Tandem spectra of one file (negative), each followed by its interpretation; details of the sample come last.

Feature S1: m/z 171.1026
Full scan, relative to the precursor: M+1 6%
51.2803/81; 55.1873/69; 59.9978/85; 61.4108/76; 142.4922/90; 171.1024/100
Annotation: Tentative composition C9H15O3-. This scan alone may not settle the call. Some main peaks are unassigned, so the spectrum may be mixed. It comes off at 747 s. Collision energy 35.

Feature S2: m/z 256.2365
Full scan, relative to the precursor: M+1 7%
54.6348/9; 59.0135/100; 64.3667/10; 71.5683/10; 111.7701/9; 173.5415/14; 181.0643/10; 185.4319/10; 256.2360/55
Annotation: Ion C16H31O2-, likely [M-H]- of C16H32O2; structure open. What was isolated is the M+1 isotope of that ion. (p = 0.74). It comes off at 747 s. Collision energy 35.

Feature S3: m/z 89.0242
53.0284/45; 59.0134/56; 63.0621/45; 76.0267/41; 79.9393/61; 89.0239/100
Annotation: Ion formula C3H5O3-; adduct and structure open. May be an in-source fragment. Some main peaks are unassigned, so the spectrum may be mixed. It comes off at 748 s. Collision energy 35.

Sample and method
Organism: Vibrio cholerae
Instrument: Thermo Fusion Orbitrap
Material: bacterial cells
Strain: N16961 background
Method: hilic neg
Data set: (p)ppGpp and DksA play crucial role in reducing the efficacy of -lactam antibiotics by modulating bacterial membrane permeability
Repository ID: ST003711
